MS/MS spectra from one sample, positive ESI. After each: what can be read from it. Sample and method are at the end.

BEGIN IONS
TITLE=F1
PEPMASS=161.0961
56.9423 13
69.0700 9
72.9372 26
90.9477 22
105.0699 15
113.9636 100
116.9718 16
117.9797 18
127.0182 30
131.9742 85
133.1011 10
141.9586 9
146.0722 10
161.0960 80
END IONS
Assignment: Losses from the precursor: CO to 133.1011. Small ions: 133.1011 C10H13+, 105.0699 C8H9+, 69.0700 C5H9+. Retention 13 s. Energy setting: 25.

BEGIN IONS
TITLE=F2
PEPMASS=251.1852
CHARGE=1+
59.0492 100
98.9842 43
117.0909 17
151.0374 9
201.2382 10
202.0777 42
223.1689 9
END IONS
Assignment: Tentative composition C12H27O5+. This spectrum alone may not be enough to confirm it. Confidence 0.75. Retention 15 s. Energy setting: 25.
Structure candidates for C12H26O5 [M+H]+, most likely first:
Tetrapropylene glycol, CC(O)COC(C)COC(C)COC(C)CO: 0.07
3-[3-[3-(3-hydroxypropoxy)propoxy]propoxy]propan-1-ol, OCCCOCCCOCCCOCCCO: 0.05
CC(O)COCC(C)OC(C)COCC(C)O: 0.03
other: 0.85
Peak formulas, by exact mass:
59.0492 = C3H7O+
117.0909 = C6H13O2+

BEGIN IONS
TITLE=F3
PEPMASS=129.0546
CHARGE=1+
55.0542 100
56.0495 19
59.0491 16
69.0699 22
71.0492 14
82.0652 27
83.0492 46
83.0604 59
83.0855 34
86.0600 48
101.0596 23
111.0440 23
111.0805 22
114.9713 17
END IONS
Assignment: Losses from the precursor: H2O to 111.0440, CO to 101.0596, CH2O2 to 83.0492, C2H2O3 to 55.0542. Small ions: 111.0440 C6H7O2+, 101.0596 C5H9O2+, 83.0604 C4H7N2+, 83.0492 C5H7O+, 71.0492 C4H7O+, 69.0699 C5H9+, 59.0491 C3H7O+, 56.0495 C3H6N+, 55.0542 C4H7+. Retention 22 s. Energy setting: 25.

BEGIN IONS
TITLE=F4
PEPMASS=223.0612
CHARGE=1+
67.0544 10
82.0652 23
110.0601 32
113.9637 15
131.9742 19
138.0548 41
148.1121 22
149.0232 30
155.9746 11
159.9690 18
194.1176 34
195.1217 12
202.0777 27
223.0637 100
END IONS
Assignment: Small ions: 82.0652 C5H8N+, 67.0544 C5H7+. Retention 41 s. Energy setting: 25.

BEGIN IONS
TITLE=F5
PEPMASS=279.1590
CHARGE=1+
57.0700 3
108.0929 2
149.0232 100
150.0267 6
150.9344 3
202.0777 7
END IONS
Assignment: Tentative formulas, best first: C16H23O4+ 0.83. Retention 41 s. Energy setting: 25.

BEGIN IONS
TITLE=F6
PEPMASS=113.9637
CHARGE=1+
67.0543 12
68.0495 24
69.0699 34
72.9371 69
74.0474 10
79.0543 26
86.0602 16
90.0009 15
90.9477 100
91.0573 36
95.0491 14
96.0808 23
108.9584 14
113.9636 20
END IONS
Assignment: No annotation. Retention 66 s. Energy setting: 25.

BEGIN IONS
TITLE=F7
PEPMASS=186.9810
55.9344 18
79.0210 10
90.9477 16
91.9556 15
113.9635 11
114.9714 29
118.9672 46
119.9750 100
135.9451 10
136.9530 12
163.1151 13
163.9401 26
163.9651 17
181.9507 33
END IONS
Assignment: Reads as inorganic or metal-containing ion. Confidence 0.80. The spectrum may be mixed. Retention 69 s. Energy setting: 25.

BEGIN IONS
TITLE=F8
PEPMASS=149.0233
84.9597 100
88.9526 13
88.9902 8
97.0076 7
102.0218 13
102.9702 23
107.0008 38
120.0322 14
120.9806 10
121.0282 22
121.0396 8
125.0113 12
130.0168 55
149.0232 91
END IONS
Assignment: Tentative composition C8H5O3+. May be an in-source fragment. Much of the strong signal is not assigned to this ion. The spectrum may be mixed. Retention 85 s. Energy setting: 25.

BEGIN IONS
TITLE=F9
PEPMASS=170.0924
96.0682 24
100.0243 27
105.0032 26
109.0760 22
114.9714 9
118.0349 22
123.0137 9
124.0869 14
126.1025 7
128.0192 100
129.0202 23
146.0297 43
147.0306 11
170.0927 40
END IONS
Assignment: The ion is C7H12N3O2+. Much of the strong signal is not assigned to this ion. Retention 86 s. Energy setting: 25.

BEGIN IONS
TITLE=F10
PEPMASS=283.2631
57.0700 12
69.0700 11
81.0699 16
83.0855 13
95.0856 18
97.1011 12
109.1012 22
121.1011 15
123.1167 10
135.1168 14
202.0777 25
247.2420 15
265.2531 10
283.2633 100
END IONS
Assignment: C18H35O2+; most likely C18H34O2 as [M+H]+. No structure assigned. Confidence 0.77. Retention 89 s. Energy setting: 25.
Peak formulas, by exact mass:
57.0700 = C4H9+
69.0700 = C5H9+
81.0699 = C6H9+
83.0855 = C6H11+
95.0856 = C7H11+
97.1011 = C7H13+
109.1012 = C8H13+
121.1011 = C9H13+
123.1167 = C9H15+
135.1168 = C10H15+
247.2420 = C18H31+ (2 H2O lost)
265.2531 = C18H33O+ (H2O lost)
283.2633 = precursor

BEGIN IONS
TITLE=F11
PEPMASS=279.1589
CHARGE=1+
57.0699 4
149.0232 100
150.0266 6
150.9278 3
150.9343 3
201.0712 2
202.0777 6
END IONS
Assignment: Tentative formulas, best first: C16H23O4+ 0.56. Top candidate: [M+H]+ of C16H22O4. Retention 92 s. Energy setting: 25.

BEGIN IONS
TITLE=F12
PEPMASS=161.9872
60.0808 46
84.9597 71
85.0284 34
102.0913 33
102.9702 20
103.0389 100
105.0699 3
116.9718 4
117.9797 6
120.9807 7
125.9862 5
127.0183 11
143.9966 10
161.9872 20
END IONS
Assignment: Tentative composition C6H6Cl2N+. This spectrum alone may not be enough to confirm it. The spectrum may be mixed. Retention 93 s. Energy setting: 25.

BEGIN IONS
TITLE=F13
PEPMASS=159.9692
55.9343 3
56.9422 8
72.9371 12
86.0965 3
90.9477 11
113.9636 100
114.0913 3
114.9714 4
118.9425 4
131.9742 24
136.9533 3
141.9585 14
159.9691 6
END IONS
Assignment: Reads as inorganic or metal-containing ion. Confidence 0.80. Retention 94 s. Energy setting: 25.

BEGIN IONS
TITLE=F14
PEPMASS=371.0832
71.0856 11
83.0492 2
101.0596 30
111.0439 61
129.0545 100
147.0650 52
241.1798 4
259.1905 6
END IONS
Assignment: Small ions: 129.0545 C6H9O3+, 111.0439 C6H7O2+, 101.0596 C5H9O2+, 71.0856 C5H11+. Tentative formulas, best first: C12H19O13+ 0.14. The spectrum may be mixed. Retention 101 s. Energy setting: 25.

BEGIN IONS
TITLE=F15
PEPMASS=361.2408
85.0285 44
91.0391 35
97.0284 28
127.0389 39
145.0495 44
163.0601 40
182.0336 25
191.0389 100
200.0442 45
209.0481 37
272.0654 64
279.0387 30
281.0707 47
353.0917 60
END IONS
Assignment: Small ions: 127.0389 C6H7O3+, 97.0284 C5H5O2+, 91.0391 C3H7O3+, 85.0285 C4H5O2+. Retention 101 s. Energy setting: 25.

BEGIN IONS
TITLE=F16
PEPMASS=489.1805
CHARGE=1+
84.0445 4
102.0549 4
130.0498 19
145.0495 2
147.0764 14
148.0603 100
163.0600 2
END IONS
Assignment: Tentative formulas, best first: C31H25N2O4+ 0.55; C19H29N4O11+ 0.09. Top candidate: [M+H]+ of C31H24N2O4. Assuming C31H25N2O4+: main product ions: 148.0603 C5H10NO4+, 147.0764 C5H11N2O3+, 130.0498 C5H8NO3+, 102.0549 C4H8NO2+. The spectrum may be mixed. Retention 105 s. Energy setting: 25.

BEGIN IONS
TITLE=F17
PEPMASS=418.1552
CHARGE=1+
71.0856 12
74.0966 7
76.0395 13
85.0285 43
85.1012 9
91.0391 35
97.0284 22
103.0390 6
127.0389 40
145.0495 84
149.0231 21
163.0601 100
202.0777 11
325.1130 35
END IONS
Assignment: C14H28NO13+; most likely C14H24O13 as [M+NH4]+. No structure assigned. Confidence 0.84. Retention 105 s. Energy setting: 25.
Structure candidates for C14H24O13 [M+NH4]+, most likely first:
O=C(O)COC1OC(CO)C(O)C(O)C1OC1OC(CO)C(O)C(O)C1O: 0.11
O=C(O)COC1OC(CO)C(O)C(OC2OC(CO)C(O)C(O)C2O)C1O: 0.08
O=C(O)COC1OC(CO)C(OC2OC(CO)C(O)C(O)C2O)C(O)C1O (in silico): 0.04
other: 0.77
Peak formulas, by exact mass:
71.0856 = C5H11+
85.0285 = C4H5O2+
85.1012 = C6H13+
91.0391 = C3H7O3+
97.0284 = C5H5O2+
103.0390 = C4H7O3+
127.0389 = C6H7O3+
145.0495 = C6H9O4+
149.0231 = C8H5O3+
163.0601 = C6H11O5+
325.1130 = C12H21O10+ (C2H7NO3 lost)

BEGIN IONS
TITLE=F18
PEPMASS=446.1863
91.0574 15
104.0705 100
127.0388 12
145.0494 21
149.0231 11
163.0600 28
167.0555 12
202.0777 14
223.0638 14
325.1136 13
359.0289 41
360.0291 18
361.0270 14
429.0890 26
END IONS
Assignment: Tentative composition C16H32NO13+. Confidence 0.60. Retention 109 s. Energy setting: 25.
Peak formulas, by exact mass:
127.0388 = C6H7O3+
145.0494 = C6H9O4+
149.0231 = C8H5O3+
163.0600 = C6H11O5+
167.0555 = C5H11O6+
325.1136 = C12H21O10+

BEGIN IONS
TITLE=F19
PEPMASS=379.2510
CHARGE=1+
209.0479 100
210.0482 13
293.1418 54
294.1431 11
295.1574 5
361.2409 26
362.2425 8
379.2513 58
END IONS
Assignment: Losses from the precursor: H2O to 361.2409. Tentative formulas, best first: C19H39O5S+ 0.89. Top candidate: [M+H]+ of C19H38O5S. Assuming C19H39O5S+: main product ions: 361.2409 C19H37O4S+, 295.1574 C13H27O5S+, 293.1418 C13H25O5S+, 209.0479 C7H13O5S+. Retention 116 s. Energy setting: 25.

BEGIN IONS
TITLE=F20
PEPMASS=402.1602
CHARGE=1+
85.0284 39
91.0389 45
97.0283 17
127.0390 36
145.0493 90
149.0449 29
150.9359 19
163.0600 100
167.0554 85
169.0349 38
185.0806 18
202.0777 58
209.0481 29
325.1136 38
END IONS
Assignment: C14H28NO12+; most likely C14H24O12 as [M+NH4]+. No structure assigned. Confidence 0.75. Retention 127 s. Energy setting: 25.
Structure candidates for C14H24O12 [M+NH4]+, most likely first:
CC(=O)OC1OC(COC2OC(CO)C(O)C(O)C2O)C(O)C(O)C1O: 0.19
1-O-acetylmaltose, CC(=O)OC1OC(CO)C(OC2OC(CO)C(O)C(O)C2O)C(O)C1O: 0.13
CC(=O)OCC1OC(OC2OC(CO)C(O)C(O)C2O)C(O)C(O)C1O: 0.04
CC(=O)OC1OC(CO)C(O)C(O)C1OC1OC(CO)C(O)C(O)C1O (in silico): 0.03
other: 0.61
Peak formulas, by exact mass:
85.0284 = C4H5O2+
91.0389 = C3H7O3+
97.0283 = C5H5O2+
127.0390 = C6H7O3+
145.0493 = C6H9O4+
149.0449 = C5H9O5+
163.0600 = C6H11O5+
167.0554 = C5H11O6+
169.0349 = C4H9O7+
185.0806 = C9H13O4+
325.1136 = C12H21O10+ (C2H7NO2 lost)

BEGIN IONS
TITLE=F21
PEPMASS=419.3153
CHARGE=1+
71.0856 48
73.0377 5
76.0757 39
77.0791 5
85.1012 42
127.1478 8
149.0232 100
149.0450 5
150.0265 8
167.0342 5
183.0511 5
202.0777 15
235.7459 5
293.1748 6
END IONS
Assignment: Likely Diisononyl phthalate, CC(C)CCCCCCOC(=O)c1ccccc1C(=O)OCCCCCCC(C)C or a close isomer (C26H42O4, [M+H]+). Likely class: Benzene and substituted derivatives. Confidence 0.79. Retention 133 s. Energy setting: 25.
Structure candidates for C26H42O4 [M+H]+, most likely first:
Diisononyl phthalate, CC(C)CCCCCCOC(=O)c1ccccc1C(=O)OCCCCCCC(C)C: 0.20
Bis(3,5,5-trimethylhexyl) phthalate, CC(CCOC(=O)c1ccccc1C(=O)OCCC(C)CC(C)(C)C)CC(C)(C)C: 0.09
bis(2,4-dimethylheptyl) benzene-1,2-dicarboxylate, CCCC(C)CC(C)COC(=O)c1ccccc1C(=O)OCC(C)CC(C)CCC: 0.05
Dinonyl phthalate, CCCCCCCCCOC(=O)c1ccccc1C(=O)OCCCCCCCCC: 0.04
other: 0.62
Peak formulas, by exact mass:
71.0856 = C5H11+
85.1012 = C6H13+
127.1478 = C9H19+
149.0232 = C8H5O3+
167.0342 = C8H7O4+
293.1748 = C17H25O4+

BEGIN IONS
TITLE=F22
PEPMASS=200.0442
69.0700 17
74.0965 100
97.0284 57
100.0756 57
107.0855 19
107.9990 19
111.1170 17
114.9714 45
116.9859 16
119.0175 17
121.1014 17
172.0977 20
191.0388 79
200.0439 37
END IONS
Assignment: Small ions: 97.0284 C5H5O2+. The spectrum may be mixed. Retention 134 s. Energy setting: 25.

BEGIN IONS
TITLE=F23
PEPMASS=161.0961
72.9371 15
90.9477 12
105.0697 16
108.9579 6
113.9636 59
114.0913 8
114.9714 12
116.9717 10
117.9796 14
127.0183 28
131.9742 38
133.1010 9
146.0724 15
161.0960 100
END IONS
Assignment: Tentative composition C11H13O+. This spectrum alone may not be enough to confirm it. Much of the strong signal is not assigned to this ion. Retention 138 s. Energy setting: 25.

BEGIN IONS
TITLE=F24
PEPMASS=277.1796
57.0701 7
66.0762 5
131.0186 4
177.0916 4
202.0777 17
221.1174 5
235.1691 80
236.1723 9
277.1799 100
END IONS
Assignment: Tentative composition C17H25O3+. Confidence 0.88. Retention 141 s. Energy setting: 25.
Structure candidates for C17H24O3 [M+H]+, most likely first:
(2,6-ditert-butyl-4-formylphenyl) acetate, CC(=O)Oc1c(C(C)(C)C)cc(C=O)cc1C(C)(C)C: 0.22
(3,6-ditert-butyl-2-formylphenyl) acetate, CC(=O)Oc1c(C(C)(C)C)ccc(C(C)(C)C)c1C=O: 0.10
[3-(3,5,5-trimethylhexanoyl)phenyl] acetate, CC(=O)Oc1cccc(C(=O)CC(C)CC(C)(C)C)c1: 0.07
other: 0.61
Peak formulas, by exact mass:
57.0701 = C4H9+
177.0916 = C11H13O2+
221.1174 = C13H17O3+ (C4H8 lost)
235.1691 = C15H23O2+ (C2H2O lost)
277.1799 = precursor

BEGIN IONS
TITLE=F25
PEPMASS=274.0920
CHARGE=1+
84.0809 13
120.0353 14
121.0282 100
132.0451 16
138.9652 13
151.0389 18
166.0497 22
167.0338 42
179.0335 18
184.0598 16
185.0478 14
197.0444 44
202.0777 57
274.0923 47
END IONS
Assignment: Likely 5-N-Acetyl-2-deoxy-2,3-didehydro-neuraminic acid, CC(=O)NC1C(O)C=C(C(=O)O)OC1C(O)C(O)CO (C11H17NO8, [M+H-H2O]+). Likely class: Carboxylic acids and derivatives. Confidence 0.76. Retention 150 s. Energy setting: 25.
Structure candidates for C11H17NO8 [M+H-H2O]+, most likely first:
5-N-Acetyl-2-deoxy-2,3-didehydro-neuraminic acid, CC(=O)NC1C(O)C=C(C(=O)O)OC1C(O)C(O)CO: 0.76
other: 0.24
Peak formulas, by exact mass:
84.0809 = C5H10N+
121.0282 = C7H5O2+
132.0451 = C8H6NO+
151.0389 = C8H7O3+
166.0497 = C8H8NO3+
167.0338 = C8H7O4+
179.0335 = C9H7O4+ (C2H9NO3 lost)
184.0598 = C8H10NO4+ (C3H6O3 lost)
185.0478 = C11H7NO2+•
197.0444 = C9H9O5+ (C2H7NO2 lost)
274.0923 = precursor

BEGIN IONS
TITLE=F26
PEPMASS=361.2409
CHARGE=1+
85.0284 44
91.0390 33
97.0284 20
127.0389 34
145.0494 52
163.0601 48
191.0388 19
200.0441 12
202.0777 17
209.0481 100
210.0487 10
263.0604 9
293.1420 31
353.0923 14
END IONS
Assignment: Small ions: 127.0389 C6H7O3+, 97.0284 C5H5O2+, 91.0390 C3H7O3+, 85.0284 C4H5O2+. Retention 152 s. Energy setting: 25.

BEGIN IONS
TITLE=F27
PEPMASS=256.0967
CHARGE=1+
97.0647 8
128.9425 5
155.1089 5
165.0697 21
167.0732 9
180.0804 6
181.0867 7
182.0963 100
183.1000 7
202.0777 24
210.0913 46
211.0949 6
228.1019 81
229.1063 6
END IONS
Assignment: C15H14NO3+; most likely C15H13NO3 as [M+H]+. No structure assigned. Confidence 0.78. Retention 159 s. Energy setting: 25.
Structure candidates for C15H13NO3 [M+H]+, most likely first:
O=Cc1ccc2n1C(Cc1ccccc1)C(=O)OC2: 0.16
other: 0.84
Peak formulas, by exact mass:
97.0647 = C6H9O+
165.0697 = C13H9+ (C2H5NO3 lost)
180.0804 = C13H10N+ (C2H4O3 lost)
182.0963 = C13H12N+ (C2H2O3 lost)
210.0913 = C14H12NO+ (CH2O2 lost)
228.1019 = C14H14NO2+ (CO lost)

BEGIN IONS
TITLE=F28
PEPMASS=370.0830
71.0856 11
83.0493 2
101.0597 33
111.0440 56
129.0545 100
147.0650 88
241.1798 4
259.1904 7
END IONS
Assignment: Probably not a sample metabolite as such: magnesium adduct ion, MgC10H20NO12+. Confidence 0.51. Retention 175 s. Energy setting: 25.

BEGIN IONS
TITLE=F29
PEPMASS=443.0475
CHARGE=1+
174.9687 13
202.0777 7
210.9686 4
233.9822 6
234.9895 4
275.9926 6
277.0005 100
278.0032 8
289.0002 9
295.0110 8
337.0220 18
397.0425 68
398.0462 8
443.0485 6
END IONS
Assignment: Losses from the precursor: CH2O2 to 397.0425. Retention 176 s. Energy setting: 25.

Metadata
Source: Homo sapiens
Mass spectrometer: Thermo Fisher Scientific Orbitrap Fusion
Run details: material: breast milk; clinical group: maternal vitamin D sufficient (25-D >45 ng/mL); extract: methanol; chromatography: Reversed phase; Phenomenex Luna C18 (100 mm x 1 mm, 3-micron, 100 angstrom Pore); sample source: Maternal Breast Milk MS Ionization; vitamin d status: High
Title: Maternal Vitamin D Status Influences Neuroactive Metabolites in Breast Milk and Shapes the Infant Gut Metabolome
